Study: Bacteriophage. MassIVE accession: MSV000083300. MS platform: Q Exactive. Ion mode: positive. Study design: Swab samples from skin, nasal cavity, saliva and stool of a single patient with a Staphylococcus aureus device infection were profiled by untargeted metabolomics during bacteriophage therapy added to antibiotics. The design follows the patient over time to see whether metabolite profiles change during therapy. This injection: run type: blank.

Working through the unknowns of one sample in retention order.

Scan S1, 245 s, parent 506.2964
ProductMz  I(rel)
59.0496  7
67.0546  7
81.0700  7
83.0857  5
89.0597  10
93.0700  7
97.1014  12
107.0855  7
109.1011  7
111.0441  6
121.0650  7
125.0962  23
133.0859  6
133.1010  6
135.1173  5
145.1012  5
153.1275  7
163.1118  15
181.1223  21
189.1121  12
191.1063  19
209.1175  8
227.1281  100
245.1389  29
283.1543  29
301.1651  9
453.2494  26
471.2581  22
Likely formula C24H40O10 ([M+NH4]+, ion C24H44NO10+).
Peak assignments: 59.0496 C3H7O+ | 67.0546 C5H7+ | 81.0700 C6H9+ | 83.0857 C6H11+ | 89.0597 C4H9O2+ | 93.0700 C7H9+ | 97.1014 C7H13+ | 107.0855 C8H11+ | 109.1011 C8H13+ | 111.0441 C6H7O2+ | 121.0650 C8H9O+ | 125.0962 C8H13O+ | 133.0859 C6H13O3+ | 133.1010 C10H13+ | 135.1173 C10H15+ | 145.1012 C11H13+ | 153.1275 C10H17O+ | 163.1118 C11H15O+ | 181.1223 C11H17O2+ | 189.1121 C9H17O4+ | 191.1063 C12H15O2+ | 209.1175 C12H17O3+ | 227.1281 C12H19O4+ | 245.1389 C12H21O5+ | 283.1543 C15H23O5+ | 301.1651 C15H25O6+ | 453.2494 C24H37O8+ (2 H2O + NH3 lost) | 471.2581 C24H39O9+ (H2O + NH3 lost)

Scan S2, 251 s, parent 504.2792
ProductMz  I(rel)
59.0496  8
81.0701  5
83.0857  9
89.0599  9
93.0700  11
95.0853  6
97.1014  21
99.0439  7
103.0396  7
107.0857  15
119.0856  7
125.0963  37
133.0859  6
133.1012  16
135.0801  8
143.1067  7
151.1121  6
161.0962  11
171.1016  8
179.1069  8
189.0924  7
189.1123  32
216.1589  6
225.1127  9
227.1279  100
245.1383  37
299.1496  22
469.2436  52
Precursor loses H2O + NH3 to 469.2436. By mass alone: 171.1016 C9H15O3+, 151.1121 C10H15O+, 143.1067 C8H15O2+, 135.0801 C9H11O+, 133.1012 C10H13+, 133.0859 C6H13O3+, 125.0963 C8H13O+, 119.0856 C9H11+, 107.0857 C8H11+, 103.0396 C4H7O3+, 99.0439 C5H7O2+, 97.1014 C7H13+, 95.0853 C7H11+, 93.0700 C7H9+, 89.0599 C4H9O2+, 83.0857 C6H11+, 81.0701 C6H9+, 59.0496 C3H7O+. Candidate ion formulas, none certain: C24H42NO10+ (score 0.43, explains 97%). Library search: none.

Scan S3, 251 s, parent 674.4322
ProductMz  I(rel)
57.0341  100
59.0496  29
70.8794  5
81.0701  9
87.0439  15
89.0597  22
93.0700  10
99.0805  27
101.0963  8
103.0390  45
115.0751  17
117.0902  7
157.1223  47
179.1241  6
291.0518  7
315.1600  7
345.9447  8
Best ion formula, uncertain: C31H64NO14+.
Peak assignments: 57.0341 C3H5O+ | 59.0496 C3H7O+ | 81.0701 C6H9+ | 87.0439 C4H7O2+ | 89.0597 C4H9O2+ | 93.0700 C7H9+ | 99.0805 C6H11O+ | 101.0963 C6H13O+ | 103.0390 C4H7O3+ | 115.0751 C6H11O2+ | 117.0902 C6H13O2+ | 157.1223 C9H17O2+ | 315.1600 C19H23O4+

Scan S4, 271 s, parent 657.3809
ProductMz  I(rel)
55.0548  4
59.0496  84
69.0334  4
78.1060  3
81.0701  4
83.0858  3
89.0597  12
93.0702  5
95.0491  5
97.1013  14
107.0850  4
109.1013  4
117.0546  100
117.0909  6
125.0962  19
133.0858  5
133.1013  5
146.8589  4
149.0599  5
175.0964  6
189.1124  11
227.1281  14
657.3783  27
By mass alone: 133.0858 C6H13O3+, 125.0962 C8H13O+, 117.0909 C6H13O2+, 117.0546 C5H9O3+, 97.1013 C7H13+, 93.0702 C7H9+, 89.0597 C4H9O2+, 59.0496 C3H7O+. No confident formula. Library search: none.

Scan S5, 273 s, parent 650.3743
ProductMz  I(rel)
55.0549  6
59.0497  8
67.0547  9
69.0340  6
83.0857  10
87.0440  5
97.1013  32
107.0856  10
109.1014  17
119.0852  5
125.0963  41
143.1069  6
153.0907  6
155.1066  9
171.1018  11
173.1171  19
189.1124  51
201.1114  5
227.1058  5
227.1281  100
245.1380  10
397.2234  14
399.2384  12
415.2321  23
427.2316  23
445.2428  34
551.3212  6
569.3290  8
Best ion formula, uncertain: C31H56NO13+.
Peak assignments: 55.0549 C4H7+ | 59.0497 C3H7O+ | 67.0547 C5H7+ | 69.0340 C4H5O+ | 83.0857 C6H11+ | 87.0440 C4H7O2+ | 97.1013 C7H13+ | 107.0856 C8H11+ | 109.1014 C8H13+ | 119.0852 C9H11+ | 125.0963 C8H13O+ | 143.1069 C8H15O2+ | 153.0907 C9H13O2+ | 155.1066 C9H15O2+ | 171.1018 C9H15O3+ | 173.1171 C9H17O3+ | 189.1124 C9H17O4+ | 201.1114 C10H17O4+ | 227.1058 C15H15O2+ | 227.1281 C12H19O4+ | 245.1380 C12H21O5+ | 397.2234 C21H33O7+ | 399.2384 C21H35O7+ | 415.2321 C21H35O8+ | 427.2316 C22H35O8+ | 445.2428 C22H37O9+ | 551.3212 C30H47O9+ (CH9NO4 lost)

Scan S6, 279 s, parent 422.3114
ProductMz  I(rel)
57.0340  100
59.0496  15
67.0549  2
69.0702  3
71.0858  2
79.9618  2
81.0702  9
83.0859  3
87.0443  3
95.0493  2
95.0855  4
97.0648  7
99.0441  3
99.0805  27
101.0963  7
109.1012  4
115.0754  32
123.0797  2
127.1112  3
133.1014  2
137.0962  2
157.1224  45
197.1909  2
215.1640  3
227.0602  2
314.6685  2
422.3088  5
Likely formula C21H40O7 ([M+NH4]+, ion C21H44NO7+).
Peak assignments: 57.0340 C3H5O+ | 59.0496 C3H7O+ | 81.0702 C6H9+ | 97.0648 C6H9O+ | 99.0805 C6H11O+ | 101.0963 C6H13O+ | 109.1012 C8H13+ | 115.0754 C6H11O2+ | 157.1224 C9H17O2+ | 422.3088 C21H44NO7+ (precursor)

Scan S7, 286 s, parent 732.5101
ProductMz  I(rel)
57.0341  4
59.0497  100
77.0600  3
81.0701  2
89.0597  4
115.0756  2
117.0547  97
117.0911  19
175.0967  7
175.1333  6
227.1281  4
Best ion formula, uncertain: C35H74NO14+.
Peak assignments: 59.0497 C3H7O+ | 89.0597 C4H9O2+ | 117.0547 C5H9O3+ | 117.0911 C6H13O2+ | 175.0967 C8H15O4+ | 175.1333 C9H19O3+
Candidates for C35H70O14 [M+NH4]+, with the chance of each: 10% CC(O)COC(C)COC(C)COC(C)COC(C)COC(C)COC(C)COC(C)COC(C)COC(C)COC(C)COCC(=O)O (in silico) | 90% not listed

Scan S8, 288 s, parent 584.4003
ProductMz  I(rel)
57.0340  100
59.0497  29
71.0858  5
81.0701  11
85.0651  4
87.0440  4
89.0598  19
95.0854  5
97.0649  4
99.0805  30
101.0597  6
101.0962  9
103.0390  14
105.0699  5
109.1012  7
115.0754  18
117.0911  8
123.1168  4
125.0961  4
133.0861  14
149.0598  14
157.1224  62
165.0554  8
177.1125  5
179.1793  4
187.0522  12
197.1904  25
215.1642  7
Candidate ion formulas, none certain: C28H58NO11+ (score 0.62, explains 92%). Top candidate: [M+NH4]+ of C28H54O11. Assuming C28H58NO11+: assigned ions: 215.1642 C12H23O3+, 197.1904 C13H25O+, 179.1793 C13H23+, 177.1125 C8H17O4+, 165.0554 C9H9O3+, 157.1224 C9H17O2+, 149.0598 C9H9O2+, 133.0861 C6H13O3+, 125.0961 C8H13O+, 123.1168 C9H15+, 117.0911 C6H13O2+, 115.0754 C6H11O2+, 109.1012 C8H13+, 105.0699 C8H9+, 103.0390 C4H7O3+, 101.0962 C6H13O+, 101.0597 C5H9O2+, 99.0805 C6H11O+, 97.0649 C6H9O+, 95.0854 C7H11+, 89.0598 C4H9O2+, 81.0701 C6H9+, 71.0858 C5H11+, 59.0497 C3H7O+, 57.0340 C3H5O+. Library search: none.

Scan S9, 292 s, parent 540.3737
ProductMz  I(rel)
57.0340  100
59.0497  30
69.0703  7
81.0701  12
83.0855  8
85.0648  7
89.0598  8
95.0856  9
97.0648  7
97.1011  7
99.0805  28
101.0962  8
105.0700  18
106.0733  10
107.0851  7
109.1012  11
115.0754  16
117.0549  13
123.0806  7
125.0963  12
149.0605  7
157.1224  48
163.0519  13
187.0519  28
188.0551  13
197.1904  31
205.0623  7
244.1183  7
Best ion formula, uncertain: C26H54NO10+. This spectrum alone may not be enough to confirm it.
Peak assignments: 57.0340 C3H5O+ | 59.0497 C3H7O+ | 69.0703 C5H9+ | 81.0701 C6H9+ | 83.0855 C6H11+ | 85.0648 C5H9O+ | 89.0598 C4H9O2+ | 95.0856 C7H11+ | 97.0648 C6H9O+ | 97.1011 C7H13+ | 99.0805 C6H11O+ | 101.0962 C6H13O+ | 105.0700 C8H9+ | 107.0851 C8H11+ | 109.1012 C8H13+ | 115.0754 C6H11O2+ | 117.0549 C5H9O3+ | 123.0806 C8H11O+ | 125.0963 C8H13O+ | 149.0605 C9H9O2+ | 157.1224 C9H17O2+ | 197.1904 C13H25O+ | 244.1183 C11H18NO5+

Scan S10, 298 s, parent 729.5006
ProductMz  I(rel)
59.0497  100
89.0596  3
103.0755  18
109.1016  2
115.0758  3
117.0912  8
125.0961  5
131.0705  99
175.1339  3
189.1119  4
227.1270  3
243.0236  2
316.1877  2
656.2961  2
Best ion formula, uncertain: C36H73O14+. Another ion of the same compound would help confirm this.
Peak assignments: 59.0497 C3H7O+ | 103.0755 C5H11O2+ | 117.0912 C6H13O2+ | 125.0961 C8H13O+ | 131.0705 C6H11O3+

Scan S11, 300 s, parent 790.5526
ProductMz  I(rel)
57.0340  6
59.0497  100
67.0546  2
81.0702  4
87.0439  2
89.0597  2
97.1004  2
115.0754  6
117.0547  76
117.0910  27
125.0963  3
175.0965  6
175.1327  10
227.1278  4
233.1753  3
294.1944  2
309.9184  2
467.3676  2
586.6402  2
By mass alone: 117.0910 C6H13O2+, 117.0547 C5H9O3+, 115.0754 C6H11O2+, 59.0497 C3H7O+, 57.0340 C3H5O+. No confident formula. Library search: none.

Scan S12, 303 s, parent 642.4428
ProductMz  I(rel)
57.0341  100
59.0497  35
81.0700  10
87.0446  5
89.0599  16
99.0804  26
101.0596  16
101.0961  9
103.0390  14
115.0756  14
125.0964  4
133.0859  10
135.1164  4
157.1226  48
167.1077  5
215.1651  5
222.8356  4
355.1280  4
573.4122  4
Candidate ion formulas, none certain: C31H64NO12+ (score 0.69, explains 85%). Top candidate: [M+NH4]+ of C31H60O12. Assuming C31H64NO12+: peaks explained: 215.1651 C12H23O3+, 167.1077 C10H15O2+, 157.1226 C9H17O2+, 133.0859 C6H13O3+, 115.0756 C6H11O2+, 103.0390 C4H7O3+, 101.0961 C6H13O+, 101.0596 C5H9O2+, 99.0804 C6H11O+, 89.0599 C4H9O2+, 87.0446 C4H7O2+, 81.0700 C6H9+, 59.0497 C3H7O+, 57.0341 C3H5O+. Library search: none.

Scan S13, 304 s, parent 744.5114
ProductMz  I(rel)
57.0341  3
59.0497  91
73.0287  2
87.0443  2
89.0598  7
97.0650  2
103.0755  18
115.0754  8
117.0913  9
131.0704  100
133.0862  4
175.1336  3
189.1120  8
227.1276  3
Likely formula C36H70O14 ([M+NH4]+, ion C36H74NO14+).
Peak assignments: 59.0497 C3H7O+ | 89.0598 C4H9O2+ | 103.0755 C5H11O2+ | 115.0754 C6H11O2+ | 117.0913 C6H13O2+ | 131.0704 C6H11O3+ | 133.0862 C6H13O3+ | 189.1120 C9H17O4+

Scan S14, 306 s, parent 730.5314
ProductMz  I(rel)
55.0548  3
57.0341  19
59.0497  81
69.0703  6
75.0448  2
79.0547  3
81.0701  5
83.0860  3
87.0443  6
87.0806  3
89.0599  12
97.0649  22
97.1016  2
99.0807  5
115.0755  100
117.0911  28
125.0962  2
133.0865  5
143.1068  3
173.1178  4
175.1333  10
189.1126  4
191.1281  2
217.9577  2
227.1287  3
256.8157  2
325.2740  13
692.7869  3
Likely formula C36H72O13 ([M+NH4]+, ion C36H76NO13+).
Peak assignments: 57.0341 C3H5O+ | 59.0497 C3H7O+ | 69.0703 C5H9+ | 81.0701 C6H9+ | 87.0443 C4H7O2+ | 89.0599 C4H9O2+ | 97.0649 C6H9O+ | 99.0807 C6H11O+ | 115.0755 C6H11O2+ | 117.0911 C6H13O2+ | 133.0865 C6H13O3+ | 173.1178 C9H17O3+ | 175.1333 C9H19O3+ | 189.1126 C9H17O4+ | 325.2740 C20H37O3+

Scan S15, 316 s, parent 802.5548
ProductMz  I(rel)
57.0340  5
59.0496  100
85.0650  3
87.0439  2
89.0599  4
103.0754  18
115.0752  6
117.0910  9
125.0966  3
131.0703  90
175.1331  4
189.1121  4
By mass alone: 131.0703 C6H11O3+, 117.0910 C6H13O2+, 115.0752 C6H11O2+, 103.0754 C5H11O2+, 59.0496 C3H7O+. No confident formula. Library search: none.

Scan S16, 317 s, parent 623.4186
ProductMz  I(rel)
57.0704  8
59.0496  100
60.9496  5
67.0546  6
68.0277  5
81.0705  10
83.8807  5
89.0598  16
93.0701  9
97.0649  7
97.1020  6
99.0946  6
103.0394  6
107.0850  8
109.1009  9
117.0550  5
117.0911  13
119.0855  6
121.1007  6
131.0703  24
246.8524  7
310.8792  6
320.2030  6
By mass alone: 131.0703 C6H11O3+, 121.1007 C9H13+, 119.0855 C9H11+, 117.0911 C6H13O2+, 117.0550 C5H9O3+, 109.1009 C8H13+, 103.0394 C4H7O3+, 97.0649 C6H9O+, 93.0701 C7H9+, 89.0598 C4H9O2+, 81.0705 C6H9+, 67.0546 C5H7+, 59.0496 C3H7O+, 57.0704 C4H9+. Often a marker: 89.0598 (polyethylene glycol unit); isomers are possible. No confident formula. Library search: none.

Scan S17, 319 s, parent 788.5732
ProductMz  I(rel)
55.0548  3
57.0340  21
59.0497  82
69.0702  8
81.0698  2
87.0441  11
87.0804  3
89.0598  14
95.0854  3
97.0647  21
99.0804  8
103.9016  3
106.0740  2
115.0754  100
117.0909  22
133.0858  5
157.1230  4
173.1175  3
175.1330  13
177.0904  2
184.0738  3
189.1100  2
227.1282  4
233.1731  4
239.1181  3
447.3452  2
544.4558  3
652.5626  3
Best ion formula, uncertain: C39H82NO14+.
Peak assignments: 57.0340 C3H5O+ | 59.0497 C3H7O+ | 69.0702 C5H9+ | 87.0441 C4H7O2+ | 89.0598 C4H9O2+ | 97.0647 C6H9O+ | 99.0804 C6H11O+ | 115.0754 C6H11O2+ | 117.0909 C6H13O2+ | 133.0858 C6H13O3+ | 175.1330 C9H19O3+ | 227.1282 C12H19O4+

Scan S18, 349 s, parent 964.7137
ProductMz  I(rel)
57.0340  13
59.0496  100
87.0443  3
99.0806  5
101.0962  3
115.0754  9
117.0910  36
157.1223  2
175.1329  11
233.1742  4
Likely CC(O)COC(C)COC(C)COC(C)COC(C)COC(C)COC(C)COC(C)COC(C)COC(C)COC(C)COC(C)COC(C)COC(C)COC(C)COC(C)CO (C48H98O17, [M+NH4]+). Class: Organooxygen compounds.
Peak assignments: 57.0340 C3H5O+ | 59.0496 C3H7O+ | 99.0806 C6H11O+ | 115.0754 C6H11O2+ | 117.0910 C6H13O2+ | 175.1329 C9H19O3+
Candidates for C48H98O17 [M+NH4]+, with the chance of each: 74% CC(O)COC(C)COC(C)COC(C)COC(C)COC(C)COC(C)COC(C)COC(C)COC(C)COC(C)COC(C)COC(C)COC(C)COC(C)COC(C)CO | 26% not listed

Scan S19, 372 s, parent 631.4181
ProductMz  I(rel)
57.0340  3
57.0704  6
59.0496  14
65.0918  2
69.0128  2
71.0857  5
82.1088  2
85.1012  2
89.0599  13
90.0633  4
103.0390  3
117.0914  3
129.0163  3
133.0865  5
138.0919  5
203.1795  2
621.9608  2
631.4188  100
Candidate ion formulas, none certain: C35H60NaO8+ (score 0.50, explains 71%). Top candidate: [M+Na]+ of C35H60O8. Assuming C35H60NaO8+: fragments: 203.1795 C15H23+, 129.0163 C3H6NaO4+, 117.0914 C6H13O2+, 103.0390 C4H7O3+, 85.1012 C6H13+, 71.0857 C5H11+, 59.0496 C3H7O+, 57.0704 C4H9+, 57.0340 C3H5O+. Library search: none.
